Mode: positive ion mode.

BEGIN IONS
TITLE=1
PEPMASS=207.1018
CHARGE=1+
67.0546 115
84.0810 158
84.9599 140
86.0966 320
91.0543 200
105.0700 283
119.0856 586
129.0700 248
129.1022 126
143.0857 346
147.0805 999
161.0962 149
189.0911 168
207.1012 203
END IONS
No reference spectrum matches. Formula: undetermined. Mass differences fit H2O to 189.0911, CH2O2 to 161.0962, C2H4O2 to 147.0805, CH2O2 + H2O to 143.0857. Fragments with one fitting formula: 143.0857 C11H11+, 129.0700 C10H9+, 119.0856 C9H11+, 105.0700 C8H9+, 91.0543 C7H7+, 86.0966 C5H12N+, 84.0810 C5H10N+, 67.0546 C5H7+. Possible markers: 91.0543 (benzyl or tropylium), 86.0966 (leucine or isoleucine immonium), 84.0810 (lysine or pipecolate immonium). It comes off at 91 s.

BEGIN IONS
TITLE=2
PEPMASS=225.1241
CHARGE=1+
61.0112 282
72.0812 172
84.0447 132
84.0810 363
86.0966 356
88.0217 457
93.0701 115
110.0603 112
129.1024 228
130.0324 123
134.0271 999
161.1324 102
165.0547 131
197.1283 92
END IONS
Composition C11H17N2O3+; not identified further. A better scan would help confirm this. It comes off at 109 s.

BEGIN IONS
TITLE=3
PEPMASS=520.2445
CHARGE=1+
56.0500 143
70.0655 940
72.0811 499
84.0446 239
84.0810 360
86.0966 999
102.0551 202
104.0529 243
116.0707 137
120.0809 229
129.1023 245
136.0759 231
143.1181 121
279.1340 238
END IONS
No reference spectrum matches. Formula: undetermined. Fragments with one fitting formula: 143.1181 C7H15N2O+, 116.0707 C5H10NO2+, 102.0551 C4H8NO2+, 86.0966 C5H12N+, 84.0810 C5H10N+, 84.0446 C4H6NO+, 72.0811 C4H10N+, 70.0655 C4H8N+, 56.0500 C3H6N+. Possible markers: 86.0966 (leucine or isoleucine immonium), 84.0810 (lysine or pipecolate immonium), 84.0446 (glutamate or glutamine fragment). It comes off at 120 s.

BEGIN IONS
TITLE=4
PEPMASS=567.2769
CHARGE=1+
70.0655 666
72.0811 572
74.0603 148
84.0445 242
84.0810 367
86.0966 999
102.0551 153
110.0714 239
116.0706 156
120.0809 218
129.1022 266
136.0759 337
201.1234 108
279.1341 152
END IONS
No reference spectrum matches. Formula: undetermined. Fragments with one fitting formula: 116.0706 C5H10NO2+, 102.0551 C4H8NO2+, 86.0966 C5H12N+, 84.0810 C5H10N+, 84.0445 C4H6NO+, 74.0603 C3H8NO+, 72.0811 C4H10N+, 70.0655 C4H8N+. Possible markers: 86.0966 (leucine or isoleucine immonium), 84.0810 (lysine or pipecolate immonium), 84.0445 (glutamate or glutamine fragment). It comes off at 121 s.

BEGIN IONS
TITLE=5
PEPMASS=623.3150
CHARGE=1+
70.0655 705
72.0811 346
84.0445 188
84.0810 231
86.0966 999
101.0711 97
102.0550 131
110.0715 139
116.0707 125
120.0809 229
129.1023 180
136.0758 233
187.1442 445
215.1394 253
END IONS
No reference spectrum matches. Formula: undetermined. Fragments with one fitting formula: 116.0707 C5H10NO2+, 102.0550 C4H8NO2+, 101.0711 C4H9N2O+, 86.0966 C5H12N+, 84.0810 C5H10N+, 84.0445 C4H6NO+, 72.0811 C4H10N+, 70.0655 C4H8N+. Possible markers: 86.0966 (leucine or isoleucine immonium), 84.0810 (lysine or pipecolate immonium), 84.0445 (glutamate or glutamine fragment). It comes off at 129 s.

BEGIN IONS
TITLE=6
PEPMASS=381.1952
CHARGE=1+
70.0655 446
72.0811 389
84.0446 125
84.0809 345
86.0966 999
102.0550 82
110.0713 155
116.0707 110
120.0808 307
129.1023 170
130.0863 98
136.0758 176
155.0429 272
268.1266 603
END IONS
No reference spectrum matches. Formula: undetermined. Fragments with one fitting formula: 116.0707 C5H10NO2+, 102.0550 C4H8NO2+, 86.0966 C5H12N+, 84.0809 C5H10N+, 84.0446 C4H6NO+, 72.0811 C4H10N+, 70.0655 C4H8N+. Possible markers: 86.0966 (leucine or isoleucine immonium), 84.0809 (lysine or pipecolate immonium), 70.0655 (proline immonium). It comes off at 137 s.

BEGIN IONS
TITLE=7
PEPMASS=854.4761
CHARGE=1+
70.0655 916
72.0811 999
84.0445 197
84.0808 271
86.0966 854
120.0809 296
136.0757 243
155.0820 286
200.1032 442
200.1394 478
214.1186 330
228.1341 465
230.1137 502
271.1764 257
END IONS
Best ion formula, uncertain: C42H64N9O10+. This ion alone may not settle the call. Estimated probability 0.71. It comes off at 138 s.
Peaks: 70.0655 C4H8N+; 72.0811 C4H10N+; 84.0445 C4H6NO+; 84.0808 C5H10N+; 86.0966 C5H12N+; 136.0757 C8H10NO+; 155.0820 C7H11N2O2+; 200.1032 C8H14N3O3+; 200.1394 C9H18N3O2+; 214.1186 C9H16N3O3+; 228.1341 C10H18N3O3+; 230.1137 C9H16N3O4+; 271.1764 C12H23N4O3+

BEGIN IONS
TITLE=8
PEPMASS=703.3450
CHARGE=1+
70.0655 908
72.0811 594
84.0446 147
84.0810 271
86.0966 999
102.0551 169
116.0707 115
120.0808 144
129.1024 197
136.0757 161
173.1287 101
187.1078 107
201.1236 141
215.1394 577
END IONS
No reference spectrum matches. Ranked ion formulas (unconfirmed): C40H46F3N4O4+ (score 0.84, explains 100%). If right, neutral C40H45F3N4O4, [M+H]+. Assuming C40H46F3N4O4+: peaks explained: 215.1394 C10H19N2O3+, 201.1236 C9H17N2O3+, 187.1078 C8H15N2O3+, 173.1287 C8H17N2O2+, 136.0757 C8H10NO+, 116.0707 C5H10NO2+, 102.0551 C4H8NO2+, 86.0966 C5H12N+, 84.0810 C5H10N+, 84.0446 C4H6NO+, 72.0811 C4H10N+, 70.0655 C4H8N+. It comes off at 141 s.

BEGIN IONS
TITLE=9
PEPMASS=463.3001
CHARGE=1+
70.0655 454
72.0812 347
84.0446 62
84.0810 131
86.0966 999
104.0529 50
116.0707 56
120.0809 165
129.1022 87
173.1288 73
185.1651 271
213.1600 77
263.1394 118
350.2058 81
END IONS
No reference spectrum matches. Ranked ion formulas (unconfirmed): C26H43N2O3S+ (score 0.10, explains 91%). Fragments with one fitting formula: 116.0707 C5H10NO2+, 86.0966 C5H12N+, 84.0810 C5H10N+, 84.0446 C4H6NO+, 72.0812 C4H10N+, 70.0655 C4H8N+. Possible markers: 86.0966 (leucine or isoleucine immonium), 70.0655 (proline immonium). It comes off at 155 s.

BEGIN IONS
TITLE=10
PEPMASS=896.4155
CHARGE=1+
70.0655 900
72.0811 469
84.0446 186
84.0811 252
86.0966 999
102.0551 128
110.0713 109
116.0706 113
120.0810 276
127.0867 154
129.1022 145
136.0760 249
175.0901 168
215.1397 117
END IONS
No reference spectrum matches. Formula: undetermined. Fragments with one fitting formula: 136.0760 C8H10NO+, 116.0706 C5H10NO2+, 102.0551 C4H8NO2+, 86.0966 C5H12N+, 84.0811 C5H10N+, 84.0446 C4H6NO+, 72.0811 C4H10N+, 70.0655 C4H8N+. Possible markers: 136.0760 (tyrosine immonium), 86.0966 (leucine or isoleucine immonium), 84.0811 (lysine or pipecolate immonium). It comes off at 164 s.

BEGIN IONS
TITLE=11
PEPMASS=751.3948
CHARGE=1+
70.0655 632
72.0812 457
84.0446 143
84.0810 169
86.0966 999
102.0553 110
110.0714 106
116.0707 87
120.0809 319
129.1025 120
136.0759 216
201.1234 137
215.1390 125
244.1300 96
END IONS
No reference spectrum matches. Formula: undetermined. Fragments with one fitting formula: 136.0759 C8H10NO+, 116.0707 C5H10NO2+, 102.0553 C4H8NO2+, 86.0966 C5H12N+, 84.0810 C5H10N+, 84.0446 C4H6NO+, 72.0812 C4H10N+, 70.0655 C4H8N+. Possible markers: 136.0759 (tyrosine immonium), 86.0966 (leucine or isoleucine immonium), 84.0810 (lysine or pipecolate immonium). It comes off at 168 s.

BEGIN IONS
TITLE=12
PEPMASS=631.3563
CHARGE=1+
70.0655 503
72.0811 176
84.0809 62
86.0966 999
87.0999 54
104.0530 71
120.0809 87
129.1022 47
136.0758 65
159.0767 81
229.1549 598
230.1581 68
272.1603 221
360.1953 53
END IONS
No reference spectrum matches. Formula: undetermined. Fragments with one fitting formula: 159.0767 C6H11N2O3+, 86.0966 C5H12N+, 84.0809 C5H10N+, 72.0811 C4H10N+, 70.0655 C4H8N+. Possible markers: 86.0966 (leucine or isoleucine immonium), 70.0655 (proline immonium). It comes off at 171 s.

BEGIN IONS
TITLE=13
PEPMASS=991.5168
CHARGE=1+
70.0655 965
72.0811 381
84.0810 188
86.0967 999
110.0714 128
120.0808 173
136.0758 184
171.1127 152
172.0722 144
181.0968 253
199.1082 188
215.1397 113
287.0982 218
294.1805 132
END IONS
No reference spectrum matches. Formula: undetermined. Fragments with one fitting formula: 86.0967 C5H12N+, 84.0810 C5H10N+, 72.0811 C4H10N+, 70.0655 C4H8N+. Possible markers: 86.0967 (leucine or isoleucine immonium), 84.0810 (lysine or pipecolate immonium), 70.0655 (proline immonium). It comes off at 171 s.

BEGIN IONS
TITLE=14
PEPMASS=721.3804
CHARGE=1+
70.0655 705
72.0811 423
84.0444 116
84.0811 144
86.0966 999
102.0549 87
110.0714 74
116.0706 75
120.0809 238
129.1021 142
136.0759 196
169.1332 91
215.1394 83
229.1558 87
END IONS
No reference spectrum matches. Formula: undetermined. Fragments with one fitting formula: 116.0706 C5H10NO2+, 102.0549 C4H8NO2+, 86.0966 C5H12N+, 84.0811 C5H10N+, 84.0444 C4H6NO+, 72.0811 C4H10N+, 70.0655 C4H8N+. Possible markers: 86.0966 (leucine or isoleucine immonium), 70.0655 (proline immonium). It comes off at 184 s.

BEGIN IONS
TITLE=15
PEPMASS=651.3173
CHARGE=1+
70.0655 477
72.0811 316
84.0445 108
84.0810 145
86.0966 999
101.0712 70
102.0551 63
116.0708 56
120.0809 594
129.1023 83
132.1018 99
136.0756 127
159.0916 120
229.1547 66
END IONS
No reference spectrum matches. Ranked ion formulas (unconfirmed): C25H51N2O17+ (score 0.19, explains 94%). Fragments with one fitting formula: 159.0916 C10H11N2+, 116.0708 C5H10NO2+, 102.0551 C4H8NO2+, 101.0712 C4H9N2O+, 86.0966 C5H12N+, 84.0810 C5H10N+, 84.0445 C4H6NO+, 72.0811 C4H10N+, 70.0655 C4H8N+. Possible markers: 86.0966 (leucine or isoleucine immonium), 70.0655 (proline immonium). It comes off at 184 s.

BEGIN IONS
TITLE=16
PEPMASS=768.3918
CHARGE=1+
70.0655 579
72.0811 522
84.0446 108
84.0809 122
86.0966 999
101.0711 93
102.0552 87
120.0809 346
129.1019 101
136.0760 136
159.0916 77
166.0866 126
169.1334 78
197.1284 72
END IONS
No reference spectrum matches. Formula: undetermined. Fragments with one fitting formula: 159.0916 C10H11N2+, 136.0760 C8H10NO+, 102.0552 C4H8NO2+, 101.0711 C4H9N2O+, 86.0966 C5H12N+, 84.0809 C5H10N+, 84.0446 C4H6NO+, 72.0811 C4H10N+, 70.0655 C4H8N+. Possible markers: 86.0966 (leucine or isoleucine immonium), 70.0655 (proline immonium). It comes off at 187 s.

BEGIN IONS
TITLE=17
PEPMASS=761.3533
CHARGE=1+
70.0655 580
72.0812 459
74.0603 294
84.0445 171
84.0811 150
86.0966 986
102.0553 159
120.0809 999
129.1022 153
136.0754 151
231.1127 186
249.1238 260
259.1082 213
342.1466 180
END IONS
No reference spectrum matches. Formula: undetermined. Fragments with one fitting formula: 102.0553 C4H8NO2+, 86.0966 C5H12N+, 84.0811 C5H10N+, 84.0445 C4H6NO+, 74.0603 C3H8NO+, 72.0812 C4H10N+, 70.0655 C4H8N+. Possible markers: 86.0966 (leucine or isoleucine immonium), 84.0811 (lysine or pipecolate immonium), 84.0445 (glutamate or glutamine fragment). It comes off at 196 s.

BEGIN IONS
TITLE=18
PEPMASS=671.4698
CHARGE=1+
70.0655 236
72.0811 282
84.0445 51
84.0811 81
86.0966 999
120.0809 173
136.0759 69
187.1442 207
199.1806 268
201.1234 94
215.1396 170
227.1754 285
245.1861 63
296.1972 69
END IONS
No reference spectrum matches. Formula: undetermined. Fragments with one fitting formula: 86.0966 C5H12N+, 84.0811 C5H10N+, 84.0445 C4H6NO+, 72.0811 C4H10N+, 70.0655 C4H8N+. Possible markers: 86.0966 (leucine or isoleucine immonium), 70.0655 (proline immonium). It comes off at 200 s.

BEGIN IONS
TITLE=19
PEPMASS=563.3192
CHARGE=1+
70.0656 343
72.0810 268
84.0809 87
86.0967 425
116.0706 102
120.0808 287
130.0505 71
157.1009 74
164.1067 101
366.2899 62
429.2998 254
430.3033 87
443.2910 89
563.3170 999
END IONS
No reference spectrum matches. Formula: undetermined. Fragments with one fitting formula: 157.1009 C12H13+, 130.0505 C5H8NO3+, 116.0706 C5H10NO2+, 86.0967 C5H12N+, 84.0809 C5H10N+, 72.0810 C4H10N+, 70.0656 C4H8N+. Possible markers: 86.0967 (leucine or isoleucine immonium), 84.0809 (lysine or pipecolate immonium), 70.0656 (proline immonium). It comes off at 224 s.

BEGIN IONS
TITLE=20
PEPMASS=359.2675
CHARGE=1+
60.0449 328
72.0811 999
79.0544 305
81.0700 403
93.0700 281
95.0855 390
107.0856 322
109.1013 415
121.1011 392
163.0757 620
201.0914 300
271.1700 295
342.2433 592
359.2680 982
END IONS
Best ion formula, uncertain: C22H35N2O2+. Estimated probability 0.54. It comes off at 224 s.
Peaks: 60.0449 C2H6NO+; 72.0811 C4H10N+; 79.0544 C6H7+; 81.0700 C6H9+; 93.0700 C7H9+; 95.0855 C7H11+; 107.0856 C8H11+; 109.1013 C8H13+; 121.1011 C9H13+; 163.0757 C10H11O2+; 201.0914 C13H13O2+; 271.1700 C18H23O2+ (loss of C4H12N2); 342.2433 C22H32NO2+ (loss of NH3); 359.2680 C22H35N2O2+ precursor

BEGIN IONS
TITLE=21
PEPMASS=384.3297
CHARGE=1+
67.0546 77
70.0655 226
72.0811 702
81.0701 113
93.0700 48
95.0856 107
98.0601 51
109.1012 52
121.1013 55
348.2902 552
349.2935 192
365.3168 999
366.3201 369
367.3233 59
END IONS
C22H43N2O3+; most likely C22H42N2O3 as [M+H]+. No structure assigned. What was isolated is the M+1 isotope of that ion. Estimated probability 0.78. It comes off at 239 s.

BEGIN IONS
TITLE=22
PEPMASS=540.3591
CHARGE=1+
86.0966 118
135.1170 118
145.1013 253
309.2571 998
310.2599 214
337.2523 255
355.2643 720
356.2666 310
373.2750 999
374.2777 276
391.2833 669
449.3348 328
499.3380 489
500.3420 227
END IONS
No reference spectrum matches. Formula: undetermined. Fragments with one fitting formula: 145.1013 C11H13+, 135.1170 C10H15+, 86.0966 C5H12N+. It comes off at 252 s.

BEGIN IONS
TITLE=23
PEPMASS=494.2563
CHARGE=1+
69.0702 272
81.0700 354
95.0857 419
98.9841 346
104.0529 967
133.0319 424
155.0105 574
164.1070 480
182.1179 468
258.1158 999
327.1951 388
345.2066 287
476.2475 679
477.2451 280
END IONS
Best ion formula, uncertain: C26H40NO6S+. Estimated probability 0.74. It comes off at 307 s.
Peaks: 69.0702 C5H9+; 81.0700 C6H9+; 95.0857 C7H11+; 104.0529 C4H10NS+; 133.0319 C5H9O2S+; 164.1070 C10H14NO+; 182.1179 C10H16NO2+; 258.1158 C12H20NO3S+; 327.1951 C21H27O3+; 345.2066 C21H29O4+; 476.2475 C26H38NO5S+ (loss of H2O)

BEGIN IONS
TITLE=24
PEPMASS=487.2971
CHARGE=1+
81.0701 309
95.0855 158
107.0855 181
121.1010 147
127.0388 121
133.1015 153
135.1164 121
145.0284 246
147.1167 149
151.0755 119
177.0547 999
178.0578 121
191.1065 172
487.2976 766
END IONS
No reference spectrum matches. Formula: undetermined. Fragments with one fitting formula: 147.1167 C11H15+, 135.1164 C10H15+, 133.1015 C10H13+, 121.1010 C9H13+, 107.0855 C8H11+, 95.0855 C7H11+, 81.0701 C6H9+. It comes off at 309 s.

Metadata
Source: Mus musculus
Instrument: Q Exactive
Preparation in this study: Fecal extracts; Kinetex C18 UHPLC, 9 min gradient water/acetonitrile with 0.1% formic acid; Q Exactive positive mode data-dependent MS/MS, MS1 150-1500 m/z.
Method: C18 UHPLC, Q Exactive, positive mode
Material: feces
Strain: C57BL/6N
Dataset: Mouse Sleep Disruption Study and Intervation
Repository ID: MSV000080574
